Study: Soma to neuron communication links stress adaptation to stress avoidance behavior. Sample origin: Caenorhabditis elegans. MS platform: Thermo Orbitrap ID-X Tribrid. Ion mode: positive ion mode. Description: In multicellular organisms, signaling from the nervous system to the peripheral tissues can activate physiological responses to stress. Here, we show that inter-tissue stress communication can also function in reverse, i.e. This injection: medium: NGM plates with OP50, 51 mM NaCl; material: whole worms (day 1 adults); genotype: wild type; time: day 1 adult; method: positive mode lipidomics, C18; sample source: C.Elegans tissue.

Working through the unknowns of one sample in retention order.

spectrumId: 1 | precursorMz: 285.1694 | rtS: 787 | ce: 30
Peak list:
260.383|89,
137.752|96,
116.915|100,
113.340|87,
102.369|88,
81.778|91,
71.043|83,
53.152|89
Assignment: Tentative composition C15H25O5+. This ion alone may not settle the call. Much of the strong signal is not assigned to this ion.

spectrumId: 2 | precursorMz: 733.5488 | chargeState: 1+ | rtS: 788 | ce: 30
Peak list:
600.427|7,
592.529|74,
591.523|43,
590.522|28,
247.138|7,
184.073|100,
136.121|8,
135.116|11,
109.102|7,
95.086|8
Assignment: Losses from the precursor: C2H8NO4P to 592.529. Tentative composition C39H78N2O8P+. A better scan would help confirm this.

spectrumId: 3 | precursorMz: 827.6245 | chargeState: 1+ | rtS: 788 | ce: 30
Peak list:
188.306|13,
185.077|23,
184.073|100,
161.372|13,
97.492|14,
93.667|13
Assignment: Tentative composition C46H88N2O8P+.

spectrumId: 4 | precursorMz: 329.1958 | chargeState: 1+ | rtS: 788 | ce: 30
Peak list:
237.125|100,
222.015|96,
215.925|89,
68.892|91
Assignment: Tentative composition C17H29O6+. This ion alone may not settle the call. Much of the strong signal is not assigned to this ion.

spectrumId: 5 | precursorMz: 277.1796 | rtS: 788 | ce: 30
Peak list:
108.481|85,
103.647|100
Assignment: Tentative composition C17H25O3+. This ion alone may not settle the call. Much of the strong signal is not assigned to this ion.

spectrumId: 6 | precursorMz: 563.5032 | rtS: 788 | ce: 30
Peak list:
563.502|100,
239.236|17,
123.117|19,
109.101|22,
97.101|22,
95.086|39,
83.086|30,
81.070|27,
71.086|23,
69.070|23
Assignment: C36H67O4+; most likely C36H68O5 as [M+H-H2O]+. No structure assigned.

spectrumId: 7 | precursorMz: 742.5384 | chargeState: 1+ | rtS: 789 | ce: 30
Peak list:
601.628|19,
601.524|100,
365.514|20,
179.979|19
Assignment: Tentative composition C41H77NO8P+.

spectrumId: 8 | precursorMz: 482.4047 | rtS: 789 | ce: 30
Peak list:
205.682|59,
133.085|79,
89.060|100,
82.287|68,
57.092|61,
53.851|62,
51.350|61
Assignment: C25H56NO7+; most likely C25H52O7 as [M+NH4]+. No structure assigned. Much of the strong signal is not assigned to this ion.

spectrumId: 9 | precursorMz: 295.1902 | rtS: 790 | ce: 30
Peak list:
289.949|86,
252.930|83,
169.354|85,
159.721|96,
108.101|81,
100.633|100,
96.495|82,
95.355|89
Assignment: Tentative composition C17H27O4+. Much of the strong signal is not assigned to this ion.

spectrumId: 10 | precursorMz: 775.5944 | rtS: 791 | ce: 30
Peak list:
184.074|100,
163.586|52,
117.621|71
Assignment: Composition C42H84N2O8P+; not identified further. A better scan would help confirm this. Much of the strong signal is not assigned to this ion.

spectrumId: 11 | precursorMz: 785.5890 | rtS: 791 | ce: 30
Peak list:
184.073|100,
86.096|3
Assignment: Composition C44H83NO8P+; not identified further. Likely class: Glycerophospholipids. The selected precursor is its M+1 isotope peak. The spectrum may be mixed.

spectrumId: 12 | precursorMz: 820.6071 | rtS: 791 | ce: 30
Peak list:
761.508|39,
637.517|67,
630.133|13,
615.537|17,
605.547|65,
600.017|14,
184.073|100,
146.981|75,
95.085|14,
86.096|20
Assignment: Small ions: 95.085 C7H11+, 86.096 C5H12N+. Formula: undetermined. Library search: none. The spectrum may be mixed.

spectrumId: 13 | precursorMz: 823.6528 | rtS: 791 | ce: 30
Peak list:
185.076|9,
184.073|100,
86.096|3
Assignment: Tentatively the lipid PC 36:0;O (C44H88NO9P, [M+NH4]+).

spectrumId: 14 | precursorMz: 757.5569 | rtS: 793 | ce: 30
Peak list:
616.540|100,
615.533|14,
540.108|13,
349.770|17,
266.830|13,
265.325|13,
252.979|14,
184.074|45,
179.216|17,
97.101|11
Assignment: Composition C42H79NO8P+; not identified further. Likely class: Glycerophospholipids. The selected precursor is its M+1 isotope peak.

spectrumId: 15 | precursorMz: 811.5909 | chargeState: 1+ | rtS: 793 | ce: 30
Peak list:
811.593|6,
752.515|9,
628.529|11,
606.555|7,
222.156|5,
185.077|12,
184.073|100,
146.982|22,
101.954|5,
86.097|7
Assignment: Small ions: 86.097 C5H12N+. Formula: undetermined. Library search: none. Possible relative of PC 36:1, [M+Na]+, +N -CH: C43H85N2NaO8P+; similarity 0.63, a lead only.

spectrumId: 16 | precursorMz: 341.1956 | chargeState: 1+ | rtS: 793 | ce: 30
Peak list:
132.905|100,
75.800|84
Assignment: Tentative composition C18H29O6+. A better scan would help confirm this. Much of the strong signal is not assigned to this ion.

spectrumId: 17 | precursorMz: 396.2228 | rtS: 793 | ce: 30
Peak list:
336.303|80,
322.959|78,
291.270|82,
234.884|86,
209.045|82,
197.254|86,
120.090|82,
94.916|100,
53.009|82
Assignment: Tentative composition C17H34NO9+. This ion alone may not settle the call. Much of the strong signal is not assigned to this ion.

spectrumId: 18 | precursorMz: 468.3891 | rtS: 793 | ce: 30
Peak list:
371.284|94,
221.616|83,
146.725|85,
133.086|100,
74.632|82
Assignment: Tentative composition C24H54NO7+. A better scan would help confirm this. Much of the strong signal is not assigned to this ion.

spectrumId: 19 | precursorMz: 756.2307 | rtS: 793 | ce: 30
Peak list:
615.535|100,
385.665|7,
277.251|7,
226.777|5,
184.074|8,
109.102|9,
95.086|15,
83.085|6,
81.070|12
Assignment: Small ions: 95.086 C7H11+, 83.085 C6H11+, 81.070 C6H9+. Formula: undetermined. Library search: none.

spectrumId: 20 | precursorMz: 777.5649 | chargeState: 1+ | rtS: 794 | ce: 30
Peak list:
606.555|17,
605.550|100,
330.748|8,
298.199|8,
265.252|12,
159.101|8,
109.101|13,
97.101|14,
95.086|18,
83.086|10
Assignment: C42H82O10P+; most likely C42H81O10P as [M+H]+. No structure assigned. Likely class: Glycerophospholipids.

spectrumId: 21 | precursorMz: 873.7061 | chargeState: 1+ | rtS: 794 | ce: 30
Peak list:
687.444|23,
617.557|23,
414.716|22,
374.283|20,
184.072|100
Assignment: Tentative composition C49H98N2O8P+.

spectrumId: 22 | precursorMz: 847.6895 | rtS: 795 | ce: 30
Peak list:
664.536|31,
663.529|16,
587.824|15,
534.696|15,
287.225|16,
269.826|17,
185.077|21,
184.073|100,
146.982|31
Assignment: Likely the lipid PC 39:1 (C47H92NO8P, [M+NH4]+).

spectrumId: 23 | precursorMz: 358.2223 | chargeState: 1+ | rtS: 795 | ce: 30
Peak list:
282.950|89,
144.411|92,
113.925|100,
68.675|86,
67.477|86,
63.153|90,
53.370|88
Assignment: Tentative composition C18H32NO6+. This ion alone may not settle the call. Much of the strong signal is not assigned to this ion. The spectrum may be mixed.

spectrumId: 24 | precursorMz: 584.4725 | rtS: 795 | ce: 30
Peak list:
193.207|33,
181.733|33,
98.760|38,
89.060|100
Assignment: Composition C30H66NO9+; not identified further. A better scan would help confirm this. Much of the strong signal is not assigned to this ion.

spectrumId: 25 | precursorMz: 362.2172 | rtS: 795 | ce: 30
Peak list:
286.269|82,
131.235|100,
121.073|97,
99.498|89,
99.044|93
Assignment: Composition C17H32NO7+; not identified further. A better scan would help confirm this. Much of the strong signal is not assigned to this ion.

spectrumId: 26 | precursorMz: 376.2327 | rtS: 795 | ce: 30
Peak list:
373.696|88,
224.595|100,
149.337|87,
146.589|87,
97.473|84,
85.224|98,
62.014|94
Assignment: Tentative composition C18H34NO7+. A better scan would help confirm this. Much of the strong signal is not assigned to this ion.

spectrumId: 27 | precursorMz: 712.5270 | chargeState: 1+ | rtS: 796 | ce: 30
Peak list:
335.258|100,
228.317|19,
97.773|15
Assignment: Composition C40H75NO7P+; not identified further. Likely class: Glycerophospholipids. A better scan would help confirm this.

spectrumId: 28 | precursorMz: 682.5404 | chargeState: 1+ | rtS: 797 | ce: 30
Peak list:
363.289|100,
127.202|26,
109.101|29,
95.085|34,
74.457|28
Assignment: Tentative composition C43H72NO5+.

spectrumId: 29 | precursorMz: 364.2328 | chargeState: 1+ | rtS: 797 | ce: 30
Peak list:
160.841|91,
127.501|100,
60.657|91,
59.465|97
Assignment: Tentative composition C17H34NO7+. This ion alone may not settle the call. Much of the strong signal is not assigned to this ion.

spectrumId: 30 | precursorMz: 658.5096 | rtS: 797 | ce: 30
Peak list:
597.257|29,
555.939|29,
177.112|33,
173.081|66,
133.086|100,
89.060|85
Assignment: C33H72NO11+; most likely C33H68O11 as [M+NH4]+. No structure assigned. Likely class: Organooxygen compounds. The spectrum may be mixed.
Structure candidates for C33H68O11 [M+NH4]+, most likely first: C13-Alcohol-10-ethoxylate, CCCCCCCCCCCCCOCCOCCOCCOCCOCCOCCOCCOCCOCCOCCO, p=0.22 | CCCCCCCCCCCC(C)OCCOCCOCCOCCOCCOCCOCCOCCOCCOCCO, p=0.20 | CC(C)CCCCCCCCCCOCCOCCOCCOCCOCCOCCOCCOCCOCCOCCO, p=0.05 | other, p=0.53

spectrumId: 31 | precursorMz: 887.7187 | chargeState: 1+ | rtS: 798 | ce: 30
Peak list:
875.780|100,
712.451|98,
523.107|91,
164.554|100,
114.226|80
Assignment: Tentative composition C50H100N2O8P+. A better scan would help confirm this. Much of the strong signal is not assigned to this ion.

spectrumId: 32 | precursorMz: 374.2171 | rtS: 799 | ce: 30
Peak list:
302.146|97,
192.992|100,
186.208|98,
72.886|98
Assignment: Tentative composition C18H32NO7+. A better scan would help confirm this. Much of the strong signal is not assigned to this ion.

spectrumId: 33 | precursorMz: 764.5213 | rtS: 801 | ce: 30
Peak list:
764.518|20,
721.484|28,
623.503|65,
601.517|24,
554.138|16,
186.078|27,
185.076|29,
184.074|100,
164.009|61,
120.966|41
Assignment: Losses from the precursor: C2H8NO4P to 623.503. Tentative composition C41H76NNaO8P+. Likely class: Glycerophospholipids.

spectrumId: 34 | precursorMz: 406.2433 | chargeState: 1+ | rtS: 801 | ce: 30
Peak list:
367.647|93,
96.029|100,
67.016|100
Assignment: Tentative composition C19H36NO8+. A better scan would help confirm this. Much of the strong signal is not assigned to this ion.
